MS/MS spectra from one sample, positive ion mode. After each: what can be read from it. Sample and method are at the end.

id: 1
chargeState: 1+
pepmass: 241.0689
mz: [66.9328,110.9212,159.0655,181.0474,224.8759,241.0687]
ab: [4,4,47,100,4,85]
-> [M+Na]+ of C9H14O6; best candidate, uncertain: triacetin, CC(=O)OCC(COC(C)=O)OC(C)=O. Estimated probability 0.66. Retention 157 s.
Fragment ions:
m/z 241.0687 C9H14NaO6+ (precursor)
m/z 181.0474 C7H10NaO4+ (loss of C2H4O2)
m/z 159.0655 C7H11O4+ (loss of C2H3NaO2)
Chance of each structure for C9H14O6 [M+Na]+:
triacetin, CC(=O)OCC(COC(C)=O)OC(C)=O: 66%
dimethyl 3-acetyloxypentanedioate, COC(=O)CC(CC(=O)OC)OC(C)=O: 4%
other: 30%

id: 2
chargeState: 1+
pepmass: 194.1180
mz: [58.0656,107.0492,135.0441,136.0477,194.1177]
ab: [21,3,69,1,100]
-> [M]+ of C11H16NO2; best candidate, uncertain: (4-carboxyphenyl)methyl-trimethylazanium, C[N+](C)(C)Cc1ccc(C(=O)O)cc1. Estimated probability 0.58. Retention 193 s.
Fragment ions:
m/z 194.1177 C11H16NO2+ (precursor)
m/z 135.0441 C8H7O2+ (loss of C3H9N)
m/z 107.0492 C7H7O+ (loss of C4H9NO)
m/z 58.0656 C3H8N+ (loss of C8H8O2)
Chance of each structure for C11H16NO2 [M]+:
(4-carboxyphenyl)methyl-trimethylazanium, C[N+](C)(C)Cc1ccc(C(=O)O)cc1: 58%
(3-carboxyphenyl)methyl-trimethylazanium, C[N+](C)(C)Cc1cccc(C(=O)O)c1: 6%
other: 36%

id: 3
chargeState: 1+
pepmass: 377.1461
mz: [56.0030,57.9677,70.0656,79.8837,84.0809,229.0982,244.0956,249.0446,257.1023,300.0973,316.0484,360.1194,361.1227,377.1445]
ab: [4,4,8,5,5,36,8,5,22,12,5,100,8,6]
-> Likely Riboflavin, Cc1cc2nc3c(=O)[nH]c(=O)nc-3n(CC(O)C(O)C(O)CO)c2cc1C (C17H20N4O6, [M+H]+). Likely class: Pteridines and derivatives. This scan alone may not settle the call. Estimated probability 0.75. Retention 179 s.
Fragment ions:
m/z 377.1445 C17H21N4O6+ (precursor)
m/z 360.1194 C17H18N3O6+ (loss of NH3)
m/z 300.0973 C15H14N3O4+ (loss of C2H7NO2)
m/z 229.0982 C13H13N2O2+ (loss of C4H8N2O4)
m/z 84.0809 C5H10N+
m/z 70.0656 C4H8N+
Chance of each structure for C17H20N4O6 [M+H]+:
Riboflavin, Cc1cc2nc3c(=O)[nH]c(=O)nc-3n(CC(O)C(O)C(O)CO)c2cc1C: 75%
other: 25%

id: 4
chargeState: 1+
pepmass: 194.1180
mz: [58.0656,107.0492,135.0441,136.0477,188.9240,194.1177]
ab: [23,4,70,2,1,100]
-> [M]+ of C11H16NO2; best candidate, uncertain: (4-carboxyphenyl)methyl-trimethylazanium, C[N+](C)(C)Cc1ccc(C(=O)O)cc1. Estimated probability 0.58. Retention 163 s.
Fragment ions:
m/z 194.1177 C11H16NO2+ (precursor)
m/z 135.0441 C8H7O2+ (loss of C3H9N)
m/z 107.0492 C7H7O+ (loss of C4H9NO)
m/z 58.0656 C3H8N+ (loss of C8H8O2)
Chance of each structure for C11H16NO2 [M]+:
(4-carboxyphenyl)methyl-trimethylazanium, C[N+](C)(C)Cc1ccc(C(=O)O)cc1: 58%
(3-carboxyphenyl)methyl-trimethylazanium, C[N+](C)(C)Cc1cccc(C(=O)O)c1: 6%
other: 36%

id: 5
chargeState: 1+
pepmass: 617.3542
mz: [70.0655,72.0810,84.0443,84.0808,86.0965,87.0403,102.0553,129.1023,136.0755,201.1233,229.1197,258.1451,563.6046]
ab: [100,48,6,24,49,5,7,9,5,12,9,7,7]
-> Ion formula probably C27H49N6O10+. This ion alone may not settle the call. Estimated probability 0.80. Retention 176 s.
Fragment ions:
m/z 258.1451 C11H20N3O4+
m/z 229.1197 C11H13N6+
m/z 201.1233 C9H17N2O3+
m/z 136.0755 C8H10NO+
m/z 129.1023 C6H13N2O+
m/z 102.0553 C4H8NO2+
m/z 86.0965 C5H12N+
m/z 84.0808 C5H10N+
m/z 84.0443 C4H6NO+
m/z 72.0810 C4H10N+
m/z 70.0655 C4H8N+

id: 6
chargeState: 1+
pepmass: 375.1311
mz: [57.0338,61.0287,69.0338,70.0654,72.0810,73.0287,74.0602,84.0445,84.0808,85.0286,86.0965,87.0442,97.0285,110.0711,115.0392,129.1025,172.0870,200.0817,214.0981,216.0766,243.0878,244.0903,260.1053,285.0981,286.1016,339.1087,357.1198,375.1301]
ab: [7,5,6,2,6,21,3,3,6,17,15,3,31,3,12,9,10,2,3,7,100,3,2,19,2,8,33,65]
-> Ion C17H19N4O6+, likely [M+H]+ of C17H18N4O6; structure open. Likely class: Pteridines and derivatives. Estimated probability 0.99. Retention 156 s.
Fragment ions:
m/z 375.1301 C17H19N4O6+ (precursor)
m/z 357.1198 C17H17N4O5+ (loss of H2O)
m/z 339.1087 C17H15N4O4+ (loss of 2 H2O)
m/z 285.0981 C14H13N4O3+ (loss of C3H6O3)
m/z 243.0878 C12H11N4O2+ (loss of C5H8O4)
m/z 216.0766 C11H10N3O2+ (loss of C6H9NO4)
m/z 172.0870 C10H10N3+
m/z 129.1025 C6H13N2O+
m/z 115.0392 C5H7O3+
m/z 97.0285 C5H5O2+
m/z 86.0965 C5H12N+
m/z 85.0286 C4H5O2+
m/z 84.0808 C5H10N+
m/z 73.0287 C3H5O2+
m/z 72.0810 C4H10N+
m/z 69.0338 C4H5O+
m/z 61.0287 C2H5O2+
m/z 57.0338 C3H5O+
Chance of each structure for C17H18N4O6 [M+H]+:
Vitamin B2 aldehyde, Cc1cc2nc3c(=O)[nH]c(=O)nc-3n(CC(O)C(O)C(O)C=O)c2cc1C: 30%
Cc1cc2nc3c(=O)[nH]c(=O)nc-3n(CC3OC(O)C(O)C3O)c2cc1C: 14%
other: 56%

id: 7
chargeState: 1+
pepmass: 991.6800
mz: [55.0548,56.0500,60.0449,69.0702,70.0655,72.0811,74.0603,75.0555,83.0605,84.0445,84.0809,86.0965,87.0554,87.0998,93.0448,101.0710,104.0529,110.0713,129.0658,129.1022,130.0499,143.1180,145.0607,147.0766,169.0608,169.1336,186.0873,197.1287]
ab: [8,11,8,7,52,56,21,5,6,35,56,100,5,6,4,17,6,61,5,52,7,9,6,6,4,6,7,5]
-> Small ions: 147.0766 C5H11N2O3+, 145.0607 C5H9N2O3+, 143.1180 C7H15N2O+, 130.0499 C5H8NO3+, 129.1022 C6H13N2O+, 129.0658 C5H9N2O2+, 110.0713 C5H8N3+, 101.0710 C4H9N2O+, 86.0965 C5H12N+, 84.0809 C5H10N+, 84.0445 C4H6NO+, 83.0605 C4H7N2+, 75.0555 C2H7N2O+, 74.0603 C3H8NO+, 72.0811 C4H10N+, 70.0655 C4H8N+, 69.0702 C5H9+, 60.0449 C2H6NO+, 56.0500 C3H6N+, 55.0548 C4H7+. Retention 210 s.

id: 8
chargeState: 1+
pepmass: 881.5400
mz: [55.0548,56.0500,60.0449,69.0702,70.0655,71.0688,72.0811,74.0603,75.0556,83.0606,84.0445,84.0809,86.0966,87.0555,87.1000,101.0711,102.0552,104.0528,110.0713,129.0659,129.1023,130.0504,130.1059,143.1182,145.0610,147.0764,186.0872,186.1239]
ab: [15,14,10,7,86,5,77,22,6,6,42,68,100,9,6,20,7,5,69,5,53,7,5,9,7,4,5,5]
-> Small ions: 145.0610 C5H9N2O3+, 143.1182 C7H15N2O+, 130.0504 C5H8NO3+, 129.1023 C6H13N2O+, 110.0713 C5H8N3+, 102.0552 C4H8NO2+, 101.0711 C4H9N2O+, 87.0555 C3H7N2O+, 86.0966 C5H12N+, 84.0809 C5H10N+, 84.0445 C4H6NO+, 83.0606 C4H7N2+, 75.0556 C2H7N2O+, 74.0603 C3H8NO+, 72.0811 C4H10N+, 70.0655 C4H8N+, 69.0702 C5H9+, 60.0449 C2H6NO+, 56.0500 C3H6N+, 55.0548 C4H7+. Retention 215 s.

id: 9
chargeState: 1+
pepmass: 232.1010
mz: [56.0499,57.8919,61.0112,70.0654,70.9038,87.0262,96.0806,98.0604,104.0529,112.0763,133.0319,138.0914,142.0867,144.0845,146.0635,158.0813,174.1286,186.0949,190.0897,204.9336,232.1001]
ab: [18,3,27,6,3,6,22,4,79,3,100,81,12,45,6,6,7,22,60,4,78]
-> Ion C10H18NO3S+, likely [M+H]+ of C10H17NO3S; structure open. Likely class: Carboxylic acids and derivatives. Estimated probability 0.70. Retention 201 s.
Fragment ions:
m/z 232.1001 C10H18NO3S+ (precursor)
m/z 190.0897 C8H16NO2S+ (loss of C2H2O)
m/z 186.0949 C9H16NOS+ (loss of CH2O2)
m/z 158.0813 C7H12NO3+ (loss of C3H6S)
m/z 146.0635 C6H12NOS+ (loss of C4H6O2)
m/z 144.0845 C7H14NS+ (loss of C3H4O3)
m/z 142.0867 C7H12NO2+ (loss of C3H6OS)
m/z 138.0914 C8H12NO+ (loss of C2H6O2S)
m/z 133.0319 C5H9O2S+ (loss of C5H9NO)
m/z 104.0529 C4H10NS+ (loss of C6H8O3)
m/z 98.0604 C5H8NO+ (loss of C5H10O2S)
m/z 96.0806 C6H10N+ (loss of C4H8O3S)
m/z 87.0262 C4H7S+ (loss of C6H11NO3)
m/z 70.0654 C4H8N+ (loss of C6H10O3S)
m/z 61.0112 C2H5S+ (loss of C8H13NO3)
m/z 56.0499 C3H6N+ (loss of C7H12O3S)
Chance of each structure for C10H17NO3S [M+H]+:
CSCCC(NC(C)=CC(C)=O)C(=O)O (in silico): 19%
other: 81%

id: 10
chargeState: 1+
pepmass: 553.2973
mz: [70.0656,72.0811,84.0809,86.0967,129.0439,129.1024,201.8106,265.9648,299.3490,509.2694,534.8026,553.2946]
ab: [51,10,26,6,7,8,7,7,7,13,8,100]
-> Small ions: 129.1024 C6H13N2O+, 86.0967 C5H12N+, 84.0809 C5H10N+, 72.0811 C4H10N+, 70.0656 C4H8N+. Formula candidates: C24H45N2O12+ (score 0.29, explains 71%). Retention 156 s.

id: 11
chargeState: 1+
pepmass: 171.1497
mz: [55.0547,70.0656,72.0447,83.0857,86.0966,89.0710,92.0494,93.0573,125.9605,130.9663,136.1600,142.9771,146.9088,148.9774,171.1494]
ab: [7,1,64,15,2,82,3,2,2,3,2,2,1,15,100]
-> Ion C9H19N2O+, likely [M+H]+ of C9H18N2O; structure open. Estimated probability 0.90. Retention 158 s.
Fragment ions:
m/z 171.1494 C9H19N2O+ (precursor)
m/z 89.0710 C3H9N2O+ (loss of C6H10)
m/z 83.0857 C6H11+ (loss of C3H8N2O)
m/z 72.0447 C3H6NO+ (loss of C6H13N)
m/z 55.0547 C4H7+ (loss of C5H12N2O)
Chance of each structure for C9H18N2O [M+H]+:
3-Cyclohexyl-1,1-dimethylurea, CN(C)C(=O)NC1CCCCC1: 28%
other: 72%

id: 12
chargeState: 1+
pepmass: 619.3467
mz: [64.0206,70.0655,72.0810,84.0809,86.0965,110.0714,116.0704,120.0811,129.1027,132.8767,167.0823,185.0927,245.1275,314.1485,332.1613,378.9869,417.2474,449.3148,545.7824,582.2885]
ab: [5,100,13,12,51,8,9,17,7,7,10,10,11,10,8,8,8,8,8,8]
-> Ion C30H47N6O8+, likely [M+H]+ of C30H46N6O8; structure open. Estimated probability 0.70. Retention 191 s.
Fragment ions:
m/z 332.1613 C17H22N3O4+
m/z 185.0927 C8H13N2O3+
m/z 167.0823 C8H11N2O2+
m/z 129.1027 C6H13N2O+
m/z 120.0811 C8H10N+
m/z 116.0704 C5H10NO2+
m/z 110.0714 C5H8N3+
m/z 86.0965 C5H12N+
m/z 84.0809 C5H10N+
m/z 72.0810 C4H10N+
m/z 70.0655 C4H8N+
Chance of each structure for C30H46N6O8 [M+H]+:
CC(C)CC(NC(=O)C(CO)NC(=O)C1CCCN1C(=O)C(N)Cc1ccccc1)C(=O)NC(C(=O)NCC(=O)O)C(C)C (in silico): 10%
CCC(C)C(NC(=O)C(CO)NC(=O)C1CCCN1C(=O)C(N)Cc1ccccc1)C(=O)NC(C(=O)NCC(=O)O)C(C)C (in silico): 3%
other: 87%

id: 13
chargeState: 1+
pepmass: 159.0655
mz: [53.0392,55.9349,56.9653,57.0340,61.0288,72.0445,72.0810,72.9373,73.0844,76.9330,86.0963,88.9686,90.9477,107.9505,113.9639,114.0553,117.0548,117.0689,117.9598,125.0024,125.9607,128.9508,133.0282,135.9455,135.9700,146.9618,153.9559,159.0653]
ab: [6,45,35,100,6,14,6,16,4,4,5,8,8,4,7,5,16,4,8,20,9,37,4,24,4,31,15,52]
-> Ion formula probably C7H11O4+. Retention 191 s.

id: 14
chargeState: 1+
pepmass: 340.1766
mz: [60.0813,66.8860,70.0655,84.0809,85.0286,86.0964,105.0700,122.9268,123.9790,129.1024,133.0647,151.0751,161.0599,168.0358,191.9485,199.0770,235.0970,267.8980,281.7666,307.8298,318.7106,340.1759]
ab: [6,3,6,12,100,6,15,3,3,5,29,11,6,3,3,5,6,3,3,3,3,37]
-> Ion formula probably C17H26NO6+. Estimated probability 0.57. Retention 151 s.
Fragment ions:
m/z 340.1759 C17H26NO6+ (precursor)
m/z 235.0970 C13H15O4+ (loss of C4H11NO2)
m/z 161.0599 C10H9O2+ (loss of C7H17NO4)
m/z 151.0751 C9H11O2+ (loss of C8H15NO4)
m/z 133.0647 C9H9O+
m/z 105.0700 C8H9+
m/z 86.0964 C5H12N+
m/z 85.0286 C4H5O2+
m/z 84.0809 C5H10N+
m/z 70.0655 C4H8N+
m/z 60.0813 C3H10N+

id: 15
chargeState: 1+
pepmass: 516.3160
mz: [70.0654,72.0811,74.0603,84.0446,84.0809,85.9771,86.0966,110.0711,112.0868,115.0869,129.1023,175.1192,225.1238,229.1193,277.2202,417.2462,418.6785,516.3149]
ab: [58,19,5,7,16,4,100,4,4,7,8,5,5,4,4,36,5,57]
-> Ion formula probably C22H42N7O7+. This scan alone may not settle the call. Estimated probability 0.69. Retention 162 s.
Fragment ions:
m/z 516.3149 C22H42N7O7+ (precursor)
m/z 417.2462 C17H33N6O6+ (loss of C5H9NO)
m/z 225.1238 C11H17N2O3+
m/z 175.1192 C6H15N4O2+
m/z 129.1023 C6H13N2O+
m/z 115.0869 C5H11N2O+
m/z 112.0868 C5H10N3+
m/z 86.0966 C5H12N+
m/z 84.0809 C5H10N+
m/z 84.0446 C4H6NO+
m/z 74.0603 C3H8NO+
m/z 72.0811 C4H10N+
m/z 70.0654 C4H8N+

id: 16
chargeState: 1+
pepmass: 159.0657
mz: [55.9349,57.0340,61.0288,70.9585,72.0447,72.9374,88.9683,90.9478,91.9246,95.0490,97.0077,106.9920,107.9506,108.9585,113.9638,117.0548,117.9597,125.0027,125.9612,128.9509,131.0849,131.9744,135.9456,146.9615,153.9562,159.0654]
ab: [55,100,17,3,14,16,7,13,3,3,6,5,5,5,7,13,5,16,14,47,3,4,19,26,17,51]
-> Ion formula probably C7H11O4+. Possibly formed in the source. Retention 154 s.

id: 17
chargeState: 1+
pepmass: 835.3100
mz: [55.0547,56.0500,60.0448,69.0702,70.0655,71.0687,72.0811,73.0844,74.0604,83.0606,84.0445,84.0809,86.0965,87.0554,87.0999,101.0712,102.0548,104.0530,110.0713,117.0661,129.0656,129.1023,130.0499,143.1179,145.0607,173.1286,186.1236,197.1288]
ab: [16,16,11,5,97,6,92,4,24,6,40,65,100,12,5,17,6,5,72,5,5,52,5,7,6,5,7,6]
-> Small ions: 173.1286 C8H17N2O2+, 145.0607 C5H9N2O3+, 143.1179 C7H15N2O+, 130.0499 C5H8NO3+, 129.1023 C6H13N2O+, 110.0713 C5H8N3+, 102.0548 C4H8NO2+, 101.0712 C4H9N2O+, 87.0554 C3H7N2O+, 86.0965 C5H12N+, 84.0809 C5H10N+, 84.0445 C4H6NO+, 83.0606 C4H7N2+, 74.0604 C3H8NO+, 72.0811 C4H10N+, 70.0655 C4H8N+, 69.0702 C5H9+, 60.0448 C2H6NO+, 56.0500 C3H6N+, 55.0547 C4H7+. Retention 213 s.

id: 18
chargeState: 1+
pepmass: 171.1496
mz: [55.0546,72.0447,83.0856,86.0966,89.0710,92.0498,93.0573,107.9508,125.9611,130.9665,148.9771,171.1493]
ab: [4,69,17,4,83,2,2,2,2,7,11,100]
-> Ion C9H19N2O+, likely [M+H]+ of C9H18N2O; structure open. Estimated probability 0.90. Retention 189 s.
Fragment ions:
m/z 171.1493 C9H19N2O+ (precursor)
m/z 89.0710 C3H9N2O+ (loss of C6H10)
m/z 86.0966 C5H12N+ (loss of C4H7NO)
m/z 83.0856 C6H11+ (loss of C3H8N2O)
m/z 72.0447 C3H6NO+ (loss of C6H13N)
m/z 55.0546 C4H7+ (loss of C5H12N2O)
Chance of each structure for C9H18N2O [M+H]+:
3-Cyclohexyl-1,1-dimethylurea, CN(C)C(=O)NC1CCCCC1: 28%
other: 72%

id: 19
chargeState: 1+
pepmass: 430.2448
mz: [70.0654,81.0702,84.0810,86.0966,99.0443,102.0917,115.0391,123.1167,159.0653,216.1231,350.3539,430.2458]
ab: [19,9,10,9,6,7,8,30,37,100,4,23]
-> Likely COC(=O)CCC(=O)OCCN1C(C)(C)CC(OC(=O)CCC(=O)OC)CC1(C)C (C21H35NO8, [M+H]+). Likely class: Carboxylic acids and derivatives. Estimated probability 0.76. Retention 184 s.
Fragment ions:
m/z 430.2458 C21H36NO8+ (precursor)
m/z 216.1231 C10H18NO4+
m/z 159.0653 C7H11O4+ (*CCOC(=O)CCC(=O)OC)
m/z 123.1167 C9H15+
m/z 115.0391 C5H7O3+ (*C(=O)CCC(=O)OC)
m/z 102.0917 C5H12NO+
m/z 99.0443 C5H7O2+
m/z 86.0966 C5H12N+
m/z 84.0810 C5H10N+ tetrahydropyridinium (piperidine type)
m/z 81.0702 C6H9+
m/z 70.0654 C4H8N+
Chance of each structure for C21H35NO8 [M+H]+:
COC(=O)CCC(=O)OCCN1C(C)(C)CC(OC(=O)CCC(=O)OC)CC1(C)C: 76%
other: 24%

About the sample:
Organism or sample type: Mus musculus
MS platform: Q Exactive
Sample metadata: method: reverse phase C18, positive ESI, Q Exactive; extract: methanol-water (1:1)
Dataset: ABX 3D Mouse Plates 1-16
